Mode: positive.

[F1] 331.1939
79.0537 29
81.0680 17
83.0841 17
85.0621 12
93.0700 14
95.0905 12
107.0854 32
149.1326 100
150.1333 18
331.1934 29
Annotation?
Fragments with one fitting formula: 149.1326 C11H17+, 107.0854 C8H11+, 93.0700 C7H9+, 79.0537 C6H7+. No confident formula. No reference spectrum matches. It comes off at 4.2 min.

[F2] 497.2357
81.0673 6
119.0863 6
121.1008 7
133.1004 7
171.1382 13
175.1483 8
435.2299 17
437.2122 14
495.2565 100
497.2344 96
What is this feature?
Ion formula probably C23H38NaO10+. It comes off at 4.2 min.

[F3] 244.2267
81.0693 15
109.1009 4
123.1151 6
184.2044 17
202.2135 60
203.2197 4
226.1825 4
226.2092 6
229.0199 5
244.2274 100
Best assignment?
The ion is C14H30NO2+. This scan alone may not settle the call. It comes off at 4.2 min.

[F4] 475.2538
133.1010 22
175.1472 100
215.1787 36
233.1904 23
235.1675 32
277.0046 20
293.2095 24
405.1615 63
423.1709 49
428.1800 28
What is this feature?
Fragments with one fitting formula: 133.1010 C10H13+. No confident formula. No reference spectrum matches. It comes off at 4.2 min.

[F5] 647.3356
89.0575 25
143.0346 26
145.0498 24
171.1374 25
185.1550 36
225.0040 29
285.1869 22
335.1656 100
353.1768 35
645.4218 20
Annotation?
No confident formula. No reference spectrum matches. It comes off at 4.2 min.

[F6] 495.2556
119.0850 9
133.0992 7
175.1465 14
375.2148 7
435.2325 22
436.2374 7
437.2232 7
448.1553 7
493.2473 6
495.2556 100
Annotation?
Ion formula probably C24H40NaO9+. This scan alone may not settle the call. Estimated probability 0.77. It comes off at 4.2 min.
Annotated peaks: 495.2556 C24H40NaO9+ (precursor) | 435.2325 C22H36NaO7+ | 119.0850 C9H11+

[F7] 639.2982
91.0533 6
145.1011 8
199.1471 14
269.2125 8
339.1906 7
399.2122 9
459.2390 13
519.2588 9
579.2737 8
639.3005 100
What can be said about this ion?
Ion formula probably C30H48NaO13+. This scan alone may not settle the call. Estimated probability 0.75. It comes off at 4.2 min.
Annotated peaks: 639.3005 C30H48NaO13+ (precursor) | 579.2737 C28H44NaO11+ | 399.2122 C22H32NaO5+ | 339.1906 C20H28NaO3+ | 269.2125 C16H29O3+ | 199.1471 C15H19+ | 145.1011 C11H13+ | 91.0533 C7H7+

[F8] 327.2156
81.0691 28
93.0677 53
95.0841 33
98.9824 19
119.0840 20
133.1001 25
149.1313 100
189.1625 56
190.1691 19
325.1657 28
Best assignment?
Ion C18H31O5+, likely [M+H]+ of C18H30O5; structure open. This scan alone may not settle the call. Estimated probability 0.90. It comes off at 4.2 min.
Annotated peaks: 189.1625 C14H21+ | 149.1313 C11H17+ | 133.1001 C10H13+ | 81.0691 C6H9+

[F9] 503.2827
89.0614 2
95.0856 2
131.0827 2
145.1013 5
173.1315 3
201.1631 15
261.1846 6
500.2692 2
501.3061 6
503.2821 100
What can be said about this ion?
Fragments with one fitting formula: 145.1013 C11H13+, 95.0856 C7H11+. No confident formula. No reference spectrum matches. It comes off at 4.3 min.

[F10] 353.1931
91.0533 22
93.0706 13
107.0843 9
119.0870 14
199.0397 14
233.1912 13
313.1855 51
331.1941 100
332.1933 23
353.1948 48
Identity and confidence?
Ion formula probably C17H30NaO6+. This scan alone may not settle the call. Much of the strong signal is not assigned to this ion. It comes off at 4.3 min.

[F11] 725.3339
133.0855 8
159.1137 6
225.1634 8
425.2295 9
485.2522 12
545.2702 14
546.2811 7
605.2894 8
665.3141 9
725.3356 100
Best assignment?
Losses from the precursor: C2H4O2 to 665.3141, C6H12O6 to 545.2702. Candidate ion formulas, none certain: C34H54NaO15+ (82% of fragment height). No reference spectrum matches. It comes off at 4.4 min.

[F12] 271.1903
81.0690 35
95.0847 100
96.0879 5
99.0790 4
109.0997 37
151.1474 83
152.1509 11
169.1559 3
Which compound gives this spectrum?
Ion C15H27O4+, likely [M+H]+ of C15H26O4; structure open. Estimated probability 0.88. It comes off at 4.4 min.
Annotated peaks: 151.1474 C11H19+ | 95.0847 C7H11+ | 81.0690 C6H9+

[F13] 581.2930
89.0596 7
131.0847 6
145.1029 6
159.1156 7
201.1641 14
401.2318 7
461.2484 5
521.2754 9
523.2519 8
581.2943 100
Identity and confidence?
Ion formula probably C28H46NaO11+. This scan alone may not settle the call. Estimated probability 0.78. It comes off at 4.4 min.
Annotated peaks: 581.2943 C28H46NaO11+ (precursor) | 521.2754 C28H41O9+ | 461.2484 C24H38NaO7+ | 401.2318 C22H34NaO5+ | 201.1641 C15H21+ | 159.1156 C12H15+ | 131.0847 C10H11+ | 89.0596 C4H9O2+

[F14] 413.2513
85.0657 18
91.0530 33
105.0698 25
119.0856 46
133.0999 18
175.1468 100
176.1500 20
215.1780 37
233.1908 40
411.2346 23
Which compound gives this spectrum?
Ion C22H37O7+, likely [M+H]+ of C22H36O7; structure open. Estimated probability 0.79. It comes off at 4.4 min.
Annotated peaks: 233.1908 C16H25O+ | 215.1780 C16H23+ | 175.1468 C13H19+ | 119.0856 C9H11+ | 105.0698 C8H9+ | 91.0530 C7H7+ | 85.0657 C5H9O+

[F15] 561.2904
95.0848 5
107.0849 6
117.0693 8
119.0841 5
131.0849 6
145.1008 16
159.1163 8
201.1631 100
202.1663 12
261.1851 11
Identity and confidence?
Fragments with one fitting formula: 159.1163 C12H15+, 145.1008 C11H13+, 131.0849 C10H11+, 117.0693 C9H9+, 107.0849 C8H11+, 95.0848 C7H11+. No confident formula. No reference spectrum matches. It comes off at 4.4 min.

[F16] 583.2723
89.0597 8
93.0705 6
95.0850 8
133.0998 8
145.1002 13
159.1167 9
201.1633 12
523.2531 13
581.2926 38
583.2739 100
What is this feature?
Ion C27H44NaO12+, likely [M+Na]+ of C27H44O12; structure open. Another ion of the same compound would help confirm this. Estimated probability 0.76. It comes off at 4.5 min.
Annotated peaks: 583.2739 C27H44NaO12+ (precursor) | 201.1633 C15H21+ | 159.1167 C12H15+ | 145.1002 C11H13+ | 95.0850 C7H11+ | 93.0705 C7H9+ | 89.0597 C4H9O2+

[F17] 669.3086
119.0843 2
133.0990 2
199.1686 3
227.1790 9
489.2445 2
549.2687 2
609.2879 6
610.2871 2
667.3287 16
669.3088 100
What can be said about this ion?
Ion formula probably C31H50NaO14+. Estimated probability 0.71. It comes off at 4.6 min.
Annotated peaks: 669.3088 C31H50NaO14+ (precursor) | 609.2879 C29H46NaO12+ | 489.2445 C25H38NaO8+ | 227.1790 C17H23+ | 199.1686 C12H23O2+ | 119.0843 C9H11+

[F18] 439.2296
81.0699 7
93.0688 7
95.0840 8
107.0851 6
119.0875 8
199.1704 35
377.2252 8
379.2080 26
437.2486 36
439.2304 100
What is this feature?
Ion formula probably C21H36NaO8+. It comes off at 4.6 min.

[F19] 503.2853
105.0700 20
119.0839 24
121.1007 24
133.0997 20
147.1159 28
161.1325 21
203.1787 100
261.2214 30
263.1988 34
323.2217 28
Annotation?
Losses from the precursor: C6H12O6 to 323.2217. Candidate ion formulas, none certain: C25H43O10+ (82% of fragment height). The first would be C25H42O10 as [M+H]+. Assuming C25H43O10+: peaks explained: 323.2217 C19H31O4+, 263.1988 C17H27O2+, 261.2214 C18H29O+, 203.1787 C15H23+, 161.1325 C12H17+, 147.1159 C11H15+, 121.1007 C9H13+, 105.0700 C8H9+. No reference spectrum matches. It comes off at 4.7 min.

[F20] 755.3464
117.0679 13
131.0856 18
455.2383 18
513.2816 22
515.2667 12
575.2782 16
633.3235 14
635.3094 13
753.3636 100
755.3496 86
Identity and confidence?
Fragments with one fitting formula: 131.0856 C10H11+. No confident formula. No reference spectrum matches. It comes off at 4.7 min.

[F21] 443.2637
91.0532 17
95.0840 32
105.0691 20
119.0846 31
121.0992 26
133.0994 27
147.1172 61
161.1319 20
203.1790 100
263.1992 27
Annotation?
Ion formula probably C23H39O8+. Estimated probability 0.56. It comes off at 4.7 min.
Candidates for C23H38O8 [M+H]+, with the chance of each: Cochliobolin E, CC(=O)OCC1C2C(COC3OC(CO)C(O)C(O)C3O)=C(C)C1(C)CCC2C(C)C 0.11 | none of these 0.89
Annotated peaks: 263.1992 C17H27O2+ | 203.1790 C15H23+ | 161.1319 C12H17+ | 147.1172 C11H15+ | 119.0846 C9H11+ | 105.0691 C8H9+ | 91.0532 C7H7+

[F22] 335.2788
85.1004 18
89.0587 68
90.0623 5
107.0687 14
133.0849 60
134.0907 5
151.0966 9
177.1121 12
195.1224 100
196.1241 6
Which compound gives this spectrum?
Tentatively 2-[2-[2-(2-decoxyethoxy)ethoxy]ethoxy]ethanol, CCCCCCCCCCOCCOCCOCCOCCO or a related isomer (C18H38O5, [M+H]+). Likely class: Organooxygen compounds. Estimated probability 0.56. It comes off at 4.7 min.
Candidates for C18H38O5 [M+H]+, with the chance of each: 2-[2-[2-(2-decoxyethoxy)ethoxy]ethoxy]ethanol, CCCCCCCCCCOCCOCCOCCOCCO 0.56 | 2-[2-[2-[2-(3-methylnonoxy)ethoxy]ethoxy]ethoxy]ethanol, CCCCCCC(C)CCOCCOCCOCCOCCO 0.06 | 2-[2-[2-[2-(2-methylnonoxy)ethoxy]ethoxy]ethoxy]ethanol, CCCCCCCC(C)COCCOCCOCCOCCO 0.03 | none of these 0.35
Annotated peaks: 195.1224 C8H19O5+ | 151.0966 C6H15O4+ | 85.1004 C6H13+

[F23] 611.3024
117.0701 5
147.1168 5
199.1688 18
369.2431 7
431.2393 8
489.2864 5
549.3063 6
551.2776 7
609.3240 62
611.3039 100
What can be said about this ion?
Ion formula probably C29H48NaO12+. This scan alone may not settle the call. It comes off at 4.7 min.

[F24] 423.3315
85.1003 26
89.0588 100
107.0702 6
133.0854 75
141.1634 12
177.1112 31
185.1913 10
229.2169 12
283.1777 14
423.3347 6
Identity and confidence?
Tentatively CCCCCCCCCCOCCOCCOCCOCCOCCOCCO or a related isomer (C22H46O7, [M+H]+). Likely class: Organooxygen compounds. Estimated probability 0.62. It comes off at 4.8 min.
Candidates for C22H46O7 [M+H]+, with the chance of each: CCCCCCCCCCOCCOCCOCCOCCOCCOCCO 0.62 | CCCCCC(CCC)COCCOCCOCCOCCOCCOCCO 0.05 | none of these 0.33
Annotated peaks: 423.3347 C22H47O7+ (precursor) | 229.2169 C14H29O2+ | 177.1112 C8H17O4+ | 141.1634 C10H21+ | 133.0854 C6H13O3+ | 107.0702 C4H11O3+ | 89.0588 C4H9O2+ | 85.1003 C6H13+

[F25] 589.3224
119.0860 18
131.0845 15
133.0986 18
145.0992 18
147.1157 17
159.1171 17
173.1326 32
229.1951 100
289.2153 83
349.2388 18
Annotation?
Fragments with one fitting formula: 173.1326 C13H17+, 159.1171 C12H15+, 119.0860 C9H11+. No confident formula. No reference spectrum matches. It comes off at 4.9 min.

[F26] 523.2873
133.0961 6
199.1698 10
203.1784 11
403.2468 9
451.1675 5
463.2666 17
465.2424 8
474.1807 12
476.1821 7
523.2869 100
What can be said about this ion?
Ion formula probably C26H44NaO9+. Estimated probability 0.63. It comes off at 4.9 min.
Annotated peaks: 465.2424 C23H38NaO8+ | 463.2666 C24H40NaO7+ | 203.1784 C15H23+ | 199.1698 C12H23O2+

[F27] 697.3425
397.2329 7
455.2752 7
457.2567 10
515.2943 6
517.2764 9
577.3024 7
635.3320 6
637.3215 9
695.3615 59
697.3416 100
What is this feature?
Losses from the precursor: C2H4O2 to 637.3215, C6H12O6 to 517.2764. No confident formula. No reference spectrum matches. It comes off at 4.9 min.

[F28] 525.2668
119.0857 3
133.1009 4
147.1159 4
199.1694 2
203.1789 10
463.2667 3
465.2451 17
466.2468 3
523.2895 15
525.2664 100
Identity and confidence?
Losses from the precursor: C2H4O2 to 465.2451. Fragments with one fitting formula: 147.1159 C11H15+, 133.1009 C10H13+, 119.0857 C9H11+. No confident formula. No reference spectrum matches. It comes off at 5.0 min.

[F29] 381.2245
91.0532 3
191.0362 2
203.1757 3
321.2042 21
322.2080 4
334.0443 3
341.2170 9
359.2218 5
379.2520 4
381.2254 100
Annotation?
Ion formula probably C19H34NaO6+. It comes off at 5.0 min.

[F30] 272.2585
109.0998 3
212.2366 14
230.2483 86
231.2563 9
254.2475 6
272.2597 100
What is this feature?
The ion is C16H34NO2+. This scan alone may not settle the call. Estimated probability 0.95. It comes off at 5.0 min.
Annotated peaks: 272.2597 C16H34NO2+ (precursor) | 254.2475 C16H32NO+ | 230.2483 C14H32NO+ | 212.2366 C14H30N+

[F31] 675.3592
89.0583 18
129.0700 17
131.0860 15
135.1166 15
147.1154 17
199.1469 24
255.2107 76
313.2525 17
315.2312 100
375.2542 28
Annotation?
Fragments with one fitting formula: 135.1166 C10H15+, 131.0860 C10H11+, 129.0700 C10H9+. No confident formula. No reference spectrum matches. It comes off at 5.0 min.

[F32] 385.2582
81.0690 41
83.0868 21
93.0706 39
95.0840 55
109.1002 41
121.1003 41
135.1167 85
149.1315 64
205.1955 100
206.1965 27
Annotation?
Ion C21H37O6+, likely [M+H]+ of C21H36O6; structure open. Estimated probability 0.83. It comes off at 5.0 min.
Annotated peaks: 205.1955 C15H25+ | 149.1315 C11H17+ | 135.1167 C10H15+ | 121.1003 C9H13+ | 109.1002 C8H13+ | 93.0706 C7H9+ | 81.0690 C6H9+

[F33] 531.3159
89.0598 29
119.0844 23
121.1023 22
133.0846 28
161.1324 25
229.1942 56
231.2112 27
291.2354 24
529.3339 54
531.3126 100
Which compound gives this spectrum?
The ion is C27H47O10+. This scan alone may not settle the call. It comes off at 5.0 min.

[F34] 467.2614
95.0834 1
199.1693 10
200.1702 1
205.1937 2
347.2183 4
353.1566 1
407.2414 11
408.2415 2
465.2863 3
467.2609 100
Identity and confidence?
Ion C23H40NaO8+, likely [M+Na]+ of C23H40O8; structure open. Estimated probability 0.85. It comes off at 5.1 min.
Annotated peaks: 467.2609 C23H40NaO8+ (precursor) | 353.1566 C16H26NaO7+ | 347.2183 C19H32NaO4+ | 199.1693 C12H23O2+

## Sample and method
Organism or sample type: Homo sapiens
Instrument: maXis
Preparation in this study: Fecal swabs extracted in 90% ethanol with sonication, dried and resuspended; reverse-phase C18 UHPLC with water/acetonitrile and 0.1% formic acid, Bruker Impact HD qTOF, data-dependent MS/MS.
Material: feces (swab extract)
Extract: 90% ethanol
Dataset: AMG 500 09202016
